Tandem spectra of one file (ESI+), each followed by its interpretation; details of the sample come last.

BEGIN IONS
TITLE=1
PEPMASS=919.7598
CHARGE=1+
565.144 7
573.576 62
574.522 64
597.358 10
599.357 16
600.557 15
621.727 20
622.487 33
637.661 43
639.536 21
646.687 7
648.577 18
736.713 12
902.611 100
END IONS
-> Tentative composition C59H100NO6+. What was isolated is the M+1 isotope of that ion. Observed at 1242 s.

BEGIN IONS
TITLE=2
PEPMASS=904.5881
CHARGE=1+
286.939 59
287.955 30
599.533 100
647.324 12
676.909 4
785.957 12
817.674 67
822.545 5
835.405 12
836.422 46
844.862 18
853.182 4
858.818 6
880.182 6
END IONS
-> Tentative composition C47H87NO13P+. A better scan would help confirm this. Much of the strong signal is not assigned to this ion. Observed at 642 s.

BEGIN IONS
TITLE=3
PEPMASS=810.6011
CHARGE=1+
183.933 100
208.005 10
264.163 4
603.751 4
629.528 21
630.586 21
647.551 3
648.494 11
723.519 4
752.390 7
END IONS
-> Tentative composition C46H85NO8P+. Much of the strong signal is not assigned to this ion. Observed at 913 s.

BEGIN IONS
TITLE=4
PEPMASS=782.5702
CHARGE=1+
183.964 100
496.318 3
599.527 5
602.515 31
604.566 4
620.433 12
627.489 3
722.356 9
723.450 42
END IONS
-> A weak lead: PC 36:4, C44H80NO8P, [M+H]+. A better scan would help confirm this. Observed at 904 s.
Peak assignments: 183.964 = C2H3NO7P+; 602.515 = C38H68NO4+ (loss of C6H13O4P); 620.433 = C32H63NO8P+ (loss of C12H18)

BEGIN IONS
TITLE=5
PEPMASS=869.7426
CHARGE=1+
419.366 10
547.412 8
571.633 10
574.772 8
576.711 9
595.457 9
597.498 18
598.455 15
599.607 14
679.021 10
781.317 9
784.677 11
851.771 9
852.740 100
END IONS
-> Tentative composition C55H98NO6+. What was isolated is the M+1 isotope of that ion. Observed at 1269 s.

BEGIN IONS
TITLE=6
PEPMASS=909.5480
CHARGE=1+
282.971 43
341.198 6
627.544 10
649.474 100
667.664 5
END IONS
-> Tentative composition C47H83NaO13P+. Observed at 756 s.

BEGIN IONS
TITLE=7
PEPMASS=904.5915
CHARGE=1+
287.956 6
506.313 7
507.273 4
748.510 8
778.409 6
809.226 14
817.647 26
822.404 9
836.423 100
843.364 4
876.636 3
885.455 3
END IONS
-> Tentative composition C47H87NO13P+. Much of the strong signal is not assigned to this ion. Observed at 710 s.

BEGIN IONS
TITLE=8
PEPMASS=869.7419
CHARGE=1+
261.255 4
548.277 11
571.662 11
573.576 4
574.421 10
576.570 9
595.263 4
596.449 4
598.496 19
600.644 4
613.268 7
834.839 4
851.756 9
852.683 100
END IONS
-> Tentative composition C55H98NO6+. What was isolated is the M+1 isotope of that ion. Observed at 1255 s.

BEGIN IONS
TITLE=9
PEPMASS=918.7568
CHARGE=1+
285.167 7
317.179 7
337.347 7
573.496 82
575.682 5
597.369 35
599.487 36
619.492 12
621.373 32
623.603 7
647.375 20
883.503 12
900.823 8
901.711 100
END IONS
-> Tentative composition C59H100NO6+. Observed at 1226 s.

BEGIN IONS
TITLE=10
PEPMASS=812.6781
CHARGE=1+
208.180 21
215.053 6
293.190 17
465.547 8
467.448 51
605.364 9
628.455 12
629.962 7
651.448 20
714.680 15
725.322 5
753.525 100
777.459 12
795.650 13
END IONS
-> Tentative composition C51H90NO6+. A better scan would help confirm this. Much of the strong signal is not assigned to this ion. Observed at 1179 s.

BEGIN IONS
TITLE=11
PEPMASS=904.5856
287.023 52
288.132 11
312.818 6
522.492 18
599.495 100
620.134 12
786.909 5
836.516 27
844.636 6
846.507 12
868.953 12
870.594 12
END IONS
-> A weak lead: PI 38:4, C47H83O13P, [M+NH4]+. A better scan would help confirm this. Observed at 632 s.
Peak assignments: 288.132 = C9H22NO9+; 846.507 = C43H77NO13P+ (loss of C4H10)

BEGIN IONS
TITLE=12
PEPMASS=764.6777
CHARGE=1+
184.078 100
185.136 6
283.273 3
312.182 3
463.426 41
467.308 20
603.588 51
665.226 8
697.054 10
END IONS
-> Tentative composition C47H90NO6+. A better scan would help confirm this. Much of the strong signal is not assigned to this ion. Observed at 1210 s.

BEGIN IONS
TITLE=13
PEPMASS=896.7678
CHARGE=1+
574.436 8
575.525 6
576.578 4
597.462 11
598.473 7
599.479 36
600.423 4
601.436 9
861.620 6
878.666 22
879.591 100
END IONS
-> Tentative composition C57H102NO6+. Much of the strong signal is not assigned to this ion. Observed at 1261 s.

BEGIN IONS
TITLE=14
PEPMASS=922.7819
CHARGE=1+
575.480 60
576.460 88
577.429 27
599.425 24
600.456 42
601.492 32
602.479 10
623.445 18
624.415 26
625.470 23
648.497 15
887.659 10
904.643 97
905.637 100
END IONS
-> Tentative composition C59H104NO6+. Much of the strong signal is not assigned to this ion. Observed at 1276 s.

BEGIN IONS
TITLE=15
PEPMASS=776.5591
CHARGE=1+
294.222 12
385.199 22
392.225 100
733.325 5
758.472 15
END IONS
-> Tentative composition C45H79NO7P+. A better scan would help confirm this. Observed at 872 s.
Peak assignments: 392.225 = C25H30NO3+

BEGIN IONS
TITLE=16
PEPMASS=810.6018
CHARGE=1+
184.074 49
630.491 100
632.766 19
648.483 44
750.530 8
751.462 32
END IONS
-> Tentative composition C46H85NO8P+. Observed at 1049 s.

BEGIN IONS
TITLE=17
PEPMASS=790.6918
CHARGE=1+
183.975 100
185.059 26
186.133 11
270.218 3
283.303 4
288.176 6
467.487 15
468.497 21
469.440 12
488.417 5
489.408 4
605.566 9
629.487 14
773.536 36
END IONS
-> Tentative composition C49H92NO6+. A better scan would help confirm this. Much of the strong signal is not assigned to this ion. Observed at 1192 s.

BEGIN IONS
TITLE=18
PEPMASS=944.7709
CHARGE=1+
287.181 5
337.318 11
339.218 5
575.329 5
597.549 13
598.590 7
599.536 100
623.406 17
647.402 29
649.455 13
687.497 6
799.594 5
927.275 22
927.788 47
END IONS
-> Tentative composition C61H102NO6+. A better scan would help confirm this. Much of the strong signal is not assigned to this ion. Observed at 1230 s.

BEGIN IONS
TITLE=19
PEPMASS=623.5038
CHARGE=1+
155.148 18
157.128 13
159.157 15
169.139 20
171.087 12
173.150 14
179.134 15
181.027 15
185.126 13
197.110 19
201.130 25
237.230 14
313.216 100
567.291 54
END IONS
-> Tentative composition C41H67O4+. A better scan would help confirm this. Much of the strong signal is not assigned to this ion. Observed at 735 s.

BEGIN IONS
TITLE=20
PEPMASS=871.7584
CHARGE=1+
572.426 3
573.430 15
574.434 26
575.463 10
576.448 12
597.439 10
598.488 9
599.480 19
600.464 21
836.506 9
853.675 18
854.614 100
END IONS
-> Tentative composition C55H100NO6+. What was isolated is the M+1 isotope of that ion. Observed at 1277 s.

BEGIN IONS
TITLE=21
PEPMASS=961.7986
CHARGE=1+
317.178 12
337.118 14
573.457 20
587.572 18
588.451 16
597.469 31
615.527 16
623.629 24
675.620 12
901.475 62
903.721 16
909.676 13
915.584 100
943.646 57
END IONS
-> Tentative composition C61H105N2O6+. This ion alone may not settle the call. Much of the strong signal is not assigned to this ion. Observed at 1274 s.

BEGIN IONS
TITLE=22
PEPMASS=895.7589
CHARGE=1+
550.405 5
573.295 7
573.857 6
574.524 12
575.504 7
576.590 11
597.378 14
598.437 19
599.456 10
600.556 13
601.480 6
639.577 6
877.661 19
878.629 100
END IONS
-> Tentative composition C57H100NO6+. What was isolated is the M+1 isotope of that ion. Observed at 1251 s.

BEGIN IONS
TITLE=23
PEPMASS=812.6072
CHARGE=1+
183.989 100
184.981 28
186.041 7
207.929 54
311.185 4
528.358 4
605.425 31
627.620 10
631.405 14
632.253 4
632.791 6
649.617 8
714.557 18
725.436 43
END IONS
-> Tentative composition C46H85NO8P+. What was isolated is the M+2 isotope of that ion. Observed at 979 s.

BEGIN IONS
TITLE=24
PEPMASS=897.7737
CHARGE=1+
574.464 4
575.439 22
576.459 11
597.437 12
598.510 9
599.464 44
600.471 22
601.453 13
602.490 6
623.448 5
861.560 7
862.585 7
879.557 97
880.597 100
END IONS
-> Tentative composition C57H102NO6+. What was isolated is the M+1 isotope of that ion. Observed at 1279 s.

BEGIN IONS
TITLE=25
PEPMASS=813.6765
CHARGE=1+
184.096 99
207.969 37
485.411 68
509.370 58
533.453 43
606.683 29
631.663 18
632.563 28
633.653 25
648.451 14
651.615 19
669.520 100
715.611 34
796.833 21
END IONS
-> Tentative composition C51H90NO6+. What was isolated is the M+1 isotope of that ion. Observed at 1086 s.

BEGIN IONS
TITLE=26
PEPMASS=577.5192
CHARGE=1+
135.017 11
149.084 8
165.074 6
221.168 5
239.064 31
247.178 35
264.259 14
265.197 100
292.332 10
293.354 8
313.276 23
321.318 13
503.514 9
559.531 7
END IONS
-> Tentative composition C37H69O4+. Observed at 996 s.
Peak assignments: 265.197 = C20H25+; 313.276 = C19H37O3+; 321.318 = C22H41O+; 503.514 = C35H67O+ (loss of C2H2O3)

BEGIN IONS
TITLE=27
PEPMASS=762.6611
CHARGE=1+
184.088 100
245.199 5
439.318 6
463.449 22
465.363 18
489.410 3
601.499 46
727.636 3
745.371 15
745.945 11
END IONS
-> Tentative composition C47H88NO6+. Observed at 1185 s.
Peak assignments: 463.449 = C31H59O2+

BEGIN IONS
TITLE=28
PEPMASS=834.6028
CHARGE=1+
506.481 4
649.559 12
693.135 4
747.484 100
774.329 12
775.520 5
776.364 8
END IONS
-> Tentative composition C46H86NNaO8P+. This ion alone may not settle the call. Observed at 900 s.

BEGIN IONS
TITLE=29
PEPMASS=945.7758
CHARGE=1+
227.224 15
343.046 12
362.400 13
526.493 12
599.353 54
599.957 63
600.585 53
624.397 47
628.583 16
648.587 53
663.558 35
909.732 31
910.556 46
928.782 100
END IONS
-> Tentative composition C61H102NO6+. What was isolated is the M+1 isotope of that ion. Observed at 1258 s.

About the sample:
Sample origin: Mus musculus
MS platform: LTQ-FT Thermo Scientific
Preparation in this study: Lipid droplets isolated from mouse liver, lipids extracted, diluted 1:50 for TG and 1:3 for phospholipids; reverse-phase C18 UHPLC (Hypersil GOLD) with positive ESI on LTQ-FT Ultra.
This injection: genotype: wild type; method: TG positive mode LC-MS, LTQ ion trap; treatment: fed normal chow diet; material: hepatocyte lipid droplets
Data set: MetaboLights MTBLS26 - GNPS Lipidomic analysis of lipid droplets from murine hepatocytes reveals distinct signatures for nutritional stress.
Tags: murine
